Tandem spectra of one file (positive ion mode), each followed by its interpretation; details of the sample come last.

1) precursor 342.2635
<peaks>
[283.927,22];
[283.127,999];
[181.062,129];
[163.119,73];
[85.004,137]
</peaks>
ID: Best ion formula, uncertain: C19H36NO4+. A better scan would help confirm this. Some main peaks are unassigned, so the spectrum may be mixed. Elutes at 3.8 min.

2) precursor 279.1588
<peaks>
[260.862,56];
[239.922,30];
[229.923,65];
[149.023,999] "C8H5O3+";
[123.117,21];
[95.085,32]
</peaks>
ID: Likely formula C16H22O4 ([M+H]+, ion C16H23O4+). Likely class: Benzene and substituted derivatives. Estimated probability 0.86. Elutes at 3.8 min.
Ranked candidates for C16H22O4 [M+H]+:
  Dibutyl phthalate, CCCCOC(=O)c1ccccc1C(=O)OCCCC 0.30
  MEHP, CCCCC(CC)COC(=O)c1ccccc1C(=O)O 0.11
  Diisobutyl phthalate, CC(C)COC(=O)c1ccccc1C(=O)OCC(C)C 0.10
  Octyl hydrogen phthalate, CCCCCCCCOC(=O)c1ccccc1C(=O)O 0.06
  something else 0.43

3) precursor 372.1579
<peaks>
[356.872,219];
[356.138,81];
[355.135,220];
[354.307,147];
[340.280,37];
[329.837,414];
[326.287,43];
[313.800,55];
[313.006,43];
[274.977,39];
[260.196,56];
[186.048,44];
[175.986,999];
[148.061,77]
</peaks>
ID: Best ion formula, uncertain: C19H23ClN5O+. A better scan would help confirm this. Elutes at 3.8 min.

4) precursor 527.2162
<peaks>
[527.216,35] "C22H41O10P2+ precursor";
[401.209,915] "C20H34O6P+";
[345.146,22];
[301.156,34];
[245.094,518] "C11H18O4P+";
[241.063,228] "C11H14O4P+";
[227.068,999] "C7H16O6P+";
[197.057,184] "C6H14O5P+";
[189.031,204] "C7H10O4P+";
[179.047,108] "C6H12O4P+";
[127.015,621] "C2H8O4P+";
[101.059,37]
</peaks>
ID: Likely formula C22H40O10P2 ([M+H]+, ion C22H41O10P2+). Estimated probability 0.81. Elutes at 4.0 min.
Ranked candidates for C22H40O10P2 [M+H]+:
  COP(=O)(OC)OCC(CO)(CO)COP(=O)(OC)Oc1ccc(C(C)(C)C)cc1C(C)(C)C (in silico) 0.14
  something else 0.86

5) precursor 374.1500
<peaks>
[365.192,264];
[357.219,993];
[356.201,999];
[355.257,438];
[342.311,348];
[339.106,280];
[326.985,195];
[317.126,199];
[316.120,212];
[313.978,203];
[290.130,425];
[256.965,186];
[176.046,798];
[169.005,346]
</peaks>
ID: Best ion formula, uncertain: C19H21FN3O4+. A better scan would help confirm this. Elutes at 3.9 min.

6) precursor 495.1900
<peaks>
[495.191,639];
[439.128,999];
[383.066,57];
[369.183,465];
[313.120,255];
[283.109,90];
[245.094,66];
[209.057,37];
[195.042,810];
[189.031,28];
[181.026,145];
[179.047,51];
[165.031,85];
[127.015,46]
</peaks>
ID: Precursor loses C4H8 to 439.128. Tentative formulas, best first: C21H37O9P2+, score 0.86. The first would be C21H36O9P2 as [M+H]+. If C21H37O9P2+: peaks explained: 439.128 C17H29O9P2+, 383.066 C13H21O9P2+, 369.183 C19H30O5P+, 313.120 C15H22O5P+, 283.109 C14H20O4P+, 245.094 C11H18O4P+, 195.042 C6H12O5P+, 181.026 C5H10O5P+, 179.047 C6H12O4P+, 165.031 C5H10O4P+, 127.015 C2H8O4P+. Elutes at 4.0 min.

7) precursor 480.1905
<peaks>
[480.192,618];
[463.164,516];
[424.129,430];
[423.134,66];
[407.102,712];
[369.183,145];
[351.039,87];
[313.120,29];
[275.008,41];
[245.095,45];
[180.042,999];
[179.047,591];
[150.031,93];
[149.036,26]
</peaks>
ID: Precursor loses NH3 to 463.164, C4H8 to 424.129. Tentative formulas, best first: C24H31N3NaO4S+, score 0.11. Elutes at 4.2 min.

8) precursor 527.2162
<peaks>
[527.217,34] "C22H41O10P2+ precursor";
[401.209,890] "C20H34O6P+";
[345.146,23];
[301.156,37];
[245.094,510] "C11H18O4P+";
[241.063,241] "C11H14O4P+";
[227.068,999] "C7H16O6P+";
[197.057,170] "C6H14O5P+";
[189.031,207] "C7H10O4P+";
[179.047,102] "C6H12O4P+";
[127.016,618] "C2H8O4P+";
[101.060,42] "C5H9O2+"
</peaks>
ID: Likely formula C22H40O10P2 ([M+H]+, ion C22H41O10P2+). Estimated probability 0.81. Elutes at 4.3 min.
Ranked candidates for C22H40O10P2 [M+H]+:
  COP(=O)(OC)OCC(CO)(CO)COP(=O)(OC)Oc1ccc(C(C)(C)C)cc1C(C)(C)C (in silico) 0.14
  something else 0.86

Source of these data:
Mass spectrometer: LTQ Velos ETD
Run type: pooled QC
Method: LC-MS/MS lipidomics, positive mode
Title: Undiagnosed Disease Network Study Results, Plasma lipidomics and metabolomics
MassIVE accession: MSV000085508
